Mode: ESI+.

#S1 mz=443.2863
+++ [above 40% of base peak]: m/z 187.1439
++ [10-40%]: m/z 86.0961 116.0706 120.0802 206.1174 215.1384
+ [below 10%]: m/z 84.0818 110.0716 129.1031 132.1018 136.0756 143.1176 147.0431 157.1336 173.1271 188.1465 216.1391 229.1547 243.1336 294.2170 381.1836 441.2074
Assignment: Ion formula probably C21H39N4O6+. Confidence 0.69. RT 3.4 min.
Fragment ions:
84.0818: C5H10N+
86.0961: C5H12N+
110.0716: C5H8N3+
116.0706: C5H10NO2+
120.0802: C8H10N+
129.1031: C6H13N2O+
132.1018: C6H14NO2+
136.0756: C8H10NO+
143.1176: C7H15N2O+
157.1336: C8H17N2O+
173.1271: C8H17N2O2+
187.1439: C9H19N2O2+
206.1174: C12H16NO2+
215.1384: C10H19N2O3+
229.1547: C11H21N2O3+
243.1336: C11H19N2O4+
294.2170: C16H28N3O2+ (C5H11NO4 lost)

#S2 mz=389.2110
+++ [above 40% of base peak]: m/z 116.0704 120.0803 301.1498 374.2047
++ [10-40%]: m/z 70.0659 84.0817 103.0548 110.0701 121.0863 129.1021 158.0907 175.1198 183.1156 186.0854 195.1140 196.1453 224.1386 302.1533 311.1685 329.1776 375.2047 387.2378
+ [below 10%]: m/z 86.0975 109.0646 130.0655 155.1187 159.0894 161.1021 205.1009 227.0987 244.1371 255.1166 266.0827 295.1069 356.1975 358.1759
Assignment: Low-mass fragments fit 116.0704 C5H10NO2+, 86.0975 C5H12N+, 84.0817 C5H10N+, 70.0659 C4H8N+. RT 3.4 min.

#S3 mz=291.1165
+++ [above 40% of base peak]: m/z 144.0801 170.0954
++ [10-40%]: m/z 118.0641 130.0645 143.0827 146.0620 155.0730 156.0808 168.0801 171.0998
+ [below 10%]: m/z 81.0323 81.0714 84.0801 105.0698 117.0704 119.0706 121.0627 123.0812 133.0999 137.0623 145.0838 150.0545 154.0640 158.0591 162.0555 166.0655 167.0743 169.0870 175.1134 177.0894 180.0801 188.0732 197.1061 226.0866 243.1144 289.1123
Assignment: C15H19N2O2S+; most likely C15H18N2O2S as [M+H]+. No structure assigned. Confidence 0.83. RT 3.4 min.
Fragment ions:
81.0323: C5H5O+
81.0714: C6H9+
84.0801: C5H10N+
105.0698: C8H9+ (C7H10N2O2S lost)
117.0704: C9H9+ (C6H10N2O2S lost)
118.0641: C8H8N+ (C7H11NO2S lost)
123.0812: C8H11O+ (C7H8N2OS lost)
130.0645: C9H8N+ (C6H11NO2S lost)
133.0999: C10H13+ (C5H6N2O2S lost)
137.0623: C5H13O2S+ (C10H6N2 lost)
143.0827: C6H11N2O2+ (C9H8S lost)
144.0801: C10H10N+ (C5H9NO2S lost)
150.0545: C8H8NO2+ (C7H11NS lost)
154.0640: C11H8N+ (C4H11NO2S lost)
156.0808: C11H10N+ (C4H9NO2S lost)
158.0591: C10H8NO+ (C5H11NOS lost)
162.0555: C9H8NO2+ (C6H11NS lost)
166.0655: C12H8N+ (C3H11NO2S lost)
168.0801: C12H10N+ (C3H9NO2S lost)
170.0954: C12H12N+ (C3H7NO2S lost)
177.0894: C11H13O2+ (C4H6N2S lost)
180.0801: C13H10N+ (C2H9NO2S lost)
188.0732: C8H14NO2S+ (C7H5N lost)
197.1061: C13H13N2+ (C2H6O2S lost)
226.0866: C14H12NO2+ (CH7NS lost)
243.1144: C14H15N2O2+ (CH4S lost)
Structure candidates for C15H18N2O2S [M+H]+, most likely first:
CSCCC1NC(C(=O)O)Cc2c1[nH]c1ccccc21 (in silico) (18%)
not listed (82%)

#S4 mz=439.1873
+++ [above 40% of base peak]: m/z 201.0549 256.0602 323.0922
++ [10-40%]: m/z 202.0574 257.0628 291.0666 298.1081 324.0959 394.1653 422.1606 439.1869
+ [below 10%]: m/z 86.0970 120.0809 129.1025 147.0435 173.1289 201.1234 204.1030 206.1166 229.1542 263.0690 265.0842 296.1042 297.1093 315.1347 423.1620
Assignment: C24H27N2O6+; most likely C24H26N2O6 as [M+H]+. No structure assigned. Confidence 0.84. RT 3.4 min.
Fragment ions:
86.0970: C5H12N+
120.0809: C8H10N+
129.1025: C6H13N2O+
147.0435: C9H7O2+
173.1289: C8H17N2O2+
201.0549: C12H9O3+
201.1234: C9H17N2O3+
204.1030: C12H14NO2+
206.1166: C12H16NO2+
256.0602: C14H10NO4+ (C10H17NO2 lost)
291.0666: C18H11O4+ (C6H16N2O2 lost)
298.1081: C17H16NO4+ (C7H11NO2 lost)
323.0922: C19H15O5+ (C5H12N2O lost)
394.1653: C23H24NO5+ (CH3NO lost)
422.1606: C24H24NO6+ (NH3 lost)
439.1869: precursor

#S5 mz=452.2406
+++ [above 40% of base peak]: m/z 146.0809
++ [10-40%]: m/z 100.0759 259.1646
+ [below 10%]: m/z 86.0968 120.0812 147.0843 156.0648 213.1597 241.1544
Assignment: C22H34N3O7+; most likely C22H33N3O7 as [M+H]+. No structure assigned. Likely class: Carboxylic acids and derivatives. Confidence 0.89. RT 3.5 min.
Fragment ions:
86.0968: C5H12N+
100.0759: C5H10NO+
120.0812: C8H10N+
146.0809: C6H12NO3+
156.0648: C7H10NO3+
213.1597: C11H21N2O2+
241.1544: C12H21N2O3+
259.1646: C12H23N2O4+ (C10H11NO3 lost)

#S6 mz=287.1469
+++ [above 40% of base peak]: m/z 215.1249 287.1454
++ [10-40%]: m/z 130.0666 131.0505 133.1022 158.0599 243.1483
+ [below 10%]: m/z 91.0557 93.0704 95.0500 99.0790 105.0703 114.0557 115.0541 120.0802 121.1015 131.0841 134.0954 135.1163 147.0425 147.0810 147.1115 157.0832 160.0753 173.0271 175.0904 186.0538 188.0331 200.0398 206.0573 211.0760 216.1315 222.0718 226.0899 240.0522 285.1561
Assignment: Ion formula probably C12H24NaO6+. A better scan would help confirm this. Confidence 0.88. RT 3.5 min.
Fragment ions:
91.0557: C7H7+ (C5H17NaO6 lost)
93.0704: C7H9+ (C5H15NaO6 lost)
95.0500: C6H7O+ (C6H17NaO5 lost)
99.0790: C6H11O+ (C6H13NaO5 lost)
105.0703: C8H9+ (C4H15NaO6 lost)
115.0541: C9H7+ (C3H17NaO6 lost)
121.1015: C9H13+ (C3H11NaO6 lost)
131.0505: C9H7O+ (C3H17NaO5 lost)
133.1022: C10H13+ (C2H11NaO6 lost)
147.0810: C10H11O+ (C2H13NaO5 lost)
157.0832: C6H14NaO3+ (C6H10O3 lost)
215.1249: C9H20NaO4+ (C3H4O2 lost)
287.1454: precursor

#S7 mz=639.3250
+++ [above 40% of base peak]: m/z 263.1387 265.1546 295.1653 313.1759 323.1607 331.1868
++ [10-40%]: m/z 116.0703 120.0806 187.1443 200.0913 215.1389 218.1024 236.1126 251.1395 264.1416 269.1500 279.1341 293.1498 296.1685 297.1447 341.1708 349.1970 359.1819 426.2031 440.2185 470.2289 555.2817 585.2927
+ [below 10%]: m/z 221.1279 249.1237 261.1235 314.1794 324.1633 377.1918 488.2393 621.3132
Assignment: Ion formula probably C30H47N4O11+. Confidence 0.64. RT 3.5 min.
Fragment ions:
116.0703: C5H10NO2+
120.0806: C8H10N+
187.1443: C9H19N2O2+
200.0913: C9H14NO4+
215.1389: C10H19N2O3+
218.1024: C9H16NO5+
221.1279: C12H17N2O2+
236.1126: C9H18NO6+
249.1237: C13H17N2O3+
251.1395: C13H19N2O3+
261.1235: C14H17N2O3+
263.1387: C14H19N2O3+
265.1546: C14H21N2O3+
269.1500: C13H21N2O4+
279.1341: C14H19N2O4+
293.1498: C15H21N2O4+
295.1653: C15H23N2O4+
297.1447: C14H21N2O5+
323.1607: C16H23N2O5+
488.2393: C25H34N3O7+ (C5H13NO4 lost)
585.2927: C30H41N4O8+ (3 H2O lost)
621.3132: C30H45N4O10+ (H2O lost)
Structure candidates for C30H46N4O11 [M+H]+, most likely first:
CC(C)CC(NC(=O)C(NCC(=O)C(O)C(O)C(O)CO)C(C)O)C(=O)NC(Cc1ccccc1)C(=O)N1CCCC1C(=O)O (in silico) (14%)
not listed (86%)

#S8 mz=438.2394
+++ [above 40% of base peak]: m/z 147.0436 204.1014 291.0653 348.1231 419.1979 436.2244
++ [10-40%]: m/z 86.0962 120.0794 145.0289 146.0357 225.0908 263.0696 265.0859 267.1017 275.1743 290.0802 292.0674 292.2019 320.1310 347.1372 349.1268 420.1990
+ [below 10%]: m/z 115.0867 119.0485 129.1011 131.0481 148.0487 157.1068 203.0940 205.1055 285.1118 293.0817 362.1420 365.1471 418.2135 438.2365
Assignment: The ion is C25H32N3O4+. A better scan would help confirm this. RT 3.5 min.

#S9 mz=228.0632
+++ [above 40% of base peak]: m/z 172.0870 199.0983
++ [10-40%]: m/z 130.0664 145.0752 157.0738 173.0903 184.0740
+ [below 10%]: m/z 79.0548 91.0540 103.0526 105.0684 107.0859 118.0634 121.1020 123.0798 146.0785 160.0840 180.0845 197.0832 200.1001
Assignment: The ion is C11H11NNaO3+. This ion alone may not settle the call. RT 3.5 min.

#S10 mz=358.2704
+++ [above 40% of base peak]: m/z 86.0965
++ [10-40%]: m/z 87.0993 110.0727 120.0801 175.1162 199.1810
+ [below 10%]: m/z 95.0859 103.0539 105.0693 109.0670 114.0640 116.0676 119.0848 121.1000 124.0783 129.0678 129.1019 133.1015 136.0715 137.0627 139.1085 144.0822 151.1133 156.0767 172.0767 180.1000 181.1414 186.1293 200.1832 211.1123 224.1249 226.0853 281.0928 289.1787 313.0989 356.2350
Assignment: [M+H]+ of C18H35N3O4; a weak lead is Leu-Leu-Ile, CCC(C)C(NC(=O)C(CC(C)C)NC(=O)C(N)CC(C)C)C(=O)O or something close to it. A better scan would help confirm this. Confidence 0.50. RT 3.5 min.
Fragment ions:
86.0965: C5H12N+
95.0859: C7H11+
103.0539: C8H7+
105.0693: C8H9+
119.0848: C9H11+
120.0801: C8H10N+
121.1000: C9H13+
129.0678: C5H9N2O2+
129.1019: C6H13N2O+
133.1015: C10H13+
136.0715: C3H10N3O3+
144.0822: C10H10N+
151.1133: C10H15O+
156.0767: C6H10N3O2+
172.0767: C11H10NO+ (C7H26N2O3 lost)
180.1000: C5H14N3O4+ (C13H22 lost)
186.1293: C13H16N+ (C5H20N2O4 lost)
199.1810: C11H23N2O+ (C7H13NO3 lost)
Structure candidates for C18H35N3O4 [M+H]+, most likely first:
Leu-leu-leu, CC(C)CC(N)C(=O)NC(CC(C)C)C(=O)NC(CC(C)C)C(=O)O (12%)
Leu-Leu-Ile, CCC(C)C(NC(=O)C(CC(C)C)NC(=O)C(N)CC(C)C)C(=O)O (3%)
Ile-Ile-Ile, CCC(C)C(N)C(=O)NC(C(=O)NC(C(=O)O)C(C)CC)C(C)CC (3%)
not listed (82%)

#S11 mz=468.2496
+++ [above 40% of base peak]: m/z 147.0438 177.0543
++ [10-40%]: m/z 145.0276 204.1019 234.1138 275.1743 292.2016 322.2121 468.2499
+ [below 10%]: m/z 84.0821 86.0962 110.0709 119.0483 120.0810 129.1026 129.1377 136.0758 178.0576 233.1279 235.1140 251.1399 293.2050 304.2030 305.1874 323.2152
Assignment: [M+H]+ of C26H33N3O5; a weak lead is COc1cc(C=CC(=O)NCCCCN(CCCN)C(=O)C=Cc2ccc(O)cc2)ccc1O or something close to it. Likely class: Cinnamic acids and derivatives. Confidence 0.52. RT 3.6 min.
Fragment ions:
84.0821: C5H10N+
86.0962: C5H12N+
110.0709: C5H8N3+
119.0483: C8H7O+
120.0810: C8H10N+
129.1026: C6H13N2O+
129.1377: C7H17N2+
136.0758: C8H10NO+
145.0276: C9H5O2+
147.0438: C9H7O2+
177.0543: C10H9O3+
204.1019: C12H14NO2+
233.1279: C13H17N2O2+
234.1138: C13H16NO3+
235.1140: C17H15O+
251.1399: C13H19N2O3+
275.1743: C16H23N2O2+ (C10H11NO3 lost)
292.2016: C16H26N3O2+ (C10H8O3 lost)
322.2121: C17H28N3O3+ (C9H6O2 lost)
468.2499: precursor
Structure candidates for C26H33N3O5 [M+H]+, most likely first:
COc1cc(C=CC(=O)NCCCCN(CCCN)C(=O)C=Cc2ccc(O)cc2)ccc1O (12%)
COc1cc(C=CC(=O)NCCCCNCCCNC(=O)C=Cc2ccc(O)cc2)ccc1O (11%)
COc1cc(C=CC(=O)N(CCCCN)CCCNC(=O)C=Cc2ccc(O)cc2)ccc1O (10%)
COc1cc(C=CC(=O)NCCCNCCCCNC(=O)C=Cc2ccc(O)cc2)ccc1O (5%)
not listed (62%)

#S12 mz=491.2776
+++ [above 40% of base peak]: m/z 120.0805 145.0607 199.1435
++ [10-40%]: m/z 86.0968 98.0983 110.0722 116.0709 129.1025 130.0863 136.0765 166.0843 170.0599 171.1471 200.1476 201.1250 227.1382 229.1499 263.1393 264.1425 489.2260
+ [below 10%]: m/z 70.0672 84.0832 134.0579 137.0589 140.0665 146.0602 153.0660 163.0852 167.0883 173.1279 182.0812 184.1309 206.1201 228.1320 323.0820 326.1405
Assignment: Low-mass fragments fit 116.0709 C5H10NO2+, 98.0983 C6H12N+, 86.0968 C5H12N+. RT 3.6 min.

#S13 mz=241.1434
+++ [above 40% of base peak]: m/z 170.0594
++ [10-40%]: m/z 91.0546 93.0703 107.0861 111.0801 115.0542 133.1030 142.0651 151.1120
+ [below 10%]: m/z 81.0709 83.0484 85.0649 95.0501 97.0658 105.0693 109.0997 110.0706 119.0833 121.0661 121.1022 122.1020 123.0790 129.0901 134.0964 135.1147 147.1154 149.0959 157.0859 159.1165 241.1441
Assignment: Formula candidates: C13H21O4+ (86% of fragment height). Top candidate: [M+H]+ of C13H20O4. Assuming C13H21O4+: fragments: 159.1165 C12H15+, 157.0859 C8H13O3+, 151.1120 C10H15O+, 149.0959 C10H13O+, 147.1154 C11H15+, 133.1030 C10H13+, 129.0901 C7H13O2+, 123.0790 C8H11O+, 121.1022 C9H13+, 121.0661 C8H9O+, 115.0542 C9H7+, 111.0801 C7H11O+, 109.0997 C8H13+, 107.0861 C8H11+, 105.0693 C8H9+, 97.0658 C6H9O+, 95.0501 C6H7O+, 93.0703 C7H9+, 91.0546 C7H7+, 85.0649 C5H9O+, 83.0484 C5H7O+, 81.0709 C6H9+. RT 3.6 min.

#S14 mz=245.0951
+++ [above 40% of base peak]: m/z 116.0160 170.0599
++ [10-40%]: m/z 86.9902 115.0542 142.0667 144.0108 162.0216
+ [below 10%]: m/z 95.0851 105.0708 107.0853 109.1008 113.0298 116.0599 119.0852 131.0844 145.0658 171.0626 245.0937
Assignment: C13H13N2O3+; most likely C13H12N2O3 as [M+H]+. No structure assigned. A better scan would help confirm this. Confidence 0.78. RT 3.6 min.
Fragment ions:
105.0708: C8H9+ (C5H4N2O3 lost)
115.0542: C9H7+ (C4H6N2O3 lost)
119.0852: C9H11+ (C4H2N2O3 lost)
131.0844: C10H11+ (C3H2N2O3 lost)
142.0667: C10H8N+ (C3H5NO3 lost)
145.0658: C10H9O+ (C3H4N2O2 lost)
170.0599: C11H8NO+ (C2H5NO2 lost)
245.0937: precursor
Structure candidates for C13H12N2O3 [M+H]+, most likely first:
Indolyl-3-acryloylglycine, O=C(O)CNC(=O)C=Cc1c[nH]c2ccccc12 (26%)
2-[3-(1H-indol-2-yl)prop-2-enoylamino]acetic acid, O=C(O)CNC(=O)C=Cc1cc2ccccc2[nH]1 (13%)
not listed (61%)

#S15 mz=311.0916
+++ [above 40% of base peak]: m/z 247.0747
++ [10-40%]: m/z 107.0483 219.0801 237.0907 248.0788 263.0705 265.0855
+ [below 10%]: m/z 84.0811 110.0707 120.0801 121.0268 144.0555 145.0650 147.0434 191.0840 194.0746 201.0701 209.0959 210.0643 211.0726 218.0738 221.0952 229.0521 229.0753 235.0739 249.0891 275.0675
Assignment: C18H15O5+; most likely C18H14O5 as [M+H]+. No structure assigned. Confidence 0.85. RT 3.6 min.
Fragment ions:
107.0483: C7H7O+
121.0268: C7H5O2+ (C11H10O3 lost)
145.0650: C10H9O+ (C8H6O4 lost)
147.0434: C9H7O2+ (C9H8O3 lost)
191.0840: C15H11+ (C3H4O5 lost)
201.0701: C16H9+ (C2H6O5 lost)
209.0959: C15H13O+ (C3H2O4 lost)
219.0801: C16H11O+ (C2H4O4 lost)
221.0952: C16H13O+ (C2H2O4 lost)
229.0521: C13H9O4+ (C5H6O lost)
235.0739: C16H11O2+ (C2H4O3 lost)
237.0907: C16H13O2+ (C2H2O3 lost)
247.0747: C17H11O2+ (CH2O2 + H2O lost)
249.0891: C17H13O2+ (CH2O3 lost)
263.0705: C17H11O3+ (CH4O2 lost)
265.0855: C17H13O3+ (CH2O2 lost)
275.0675: C18H11O3+ (2 H2O lost)

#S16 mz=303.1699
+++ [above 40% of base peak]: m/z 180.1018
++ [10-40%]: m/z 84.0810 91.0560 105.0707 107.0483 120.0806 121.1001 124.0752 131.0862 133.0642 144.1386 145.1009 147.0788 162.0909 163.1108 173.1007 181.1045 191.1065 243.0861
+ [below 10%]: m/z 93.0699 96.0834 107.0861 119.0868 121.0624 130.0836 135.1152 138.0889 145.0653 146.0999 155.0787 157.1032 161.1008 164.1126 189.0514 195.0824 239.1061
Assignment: C17H23N2O3+; most likely C17H22N2O3 as [M+H]+. No structure assigned. A better scan would help confirm this. Confidence 0.78. RT 3.7 min.
Fragment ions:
84.0810: C5H10N+
91.0560: C7H7+
93.0699: C7H9+
105.0707: C8H9+ (C9H14N2O3 lost)
107.0483: C7H7O+ (C10H16N2O2 lost)
107.0861: C8H11+ (C9H12N2O3 lost)
119.0868: C9H11+ (C8H12N2O3 lost)
120.0806: C8H10N+ (C9H13NO3 lost)
121.0624: C3H9N2O3+ (C14H14 lost)
121.1001: C9H13+ (C8H10N2O3 lost)
124.0752: C7H10NO+ (C10H13NO2 lost)
131.0862: C10H11+ (C7H12N2O3 lost)
133.0642: C9H9O+ (C8H14N2O2 lost)
135.1152: C10H15+ (C7H8N2O3 lost)
144.1386: C8H18NO+ (C9H5NO2 lost)
145.0653: C10H9O+ (C7H14N2O2 lost)
145.1009: C11H13+ (C6H10N2O3 lost)
147.0788: C10H11O+ (C7H12N2O2 lost)
157.1032: C12H13+ (C5H10N2O3 lost)
162.0909: C10H12NO+ (C7H11NO2 lost)
163.1108: C11H15O+ (C6H8N2O2 lost)
180.1018: C10H14NO2+ (C7H9NO lost)
191.1065: C12H15O2+ (C5H8N2O lost)
195.0824: C14H11O+ (C3H12N2O2 lost)
239.1061: C16H15O2+ (CH8N2O lost)

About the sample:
Source: Mus musculus
MS platform: maXis
Preparation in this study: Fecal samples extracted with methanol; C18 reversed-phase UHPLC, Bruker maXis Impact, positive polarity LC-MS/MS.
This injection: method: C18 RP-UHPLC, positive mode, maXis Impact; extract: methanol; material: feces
Dataset: SEED Mouse Fecal
MassIVE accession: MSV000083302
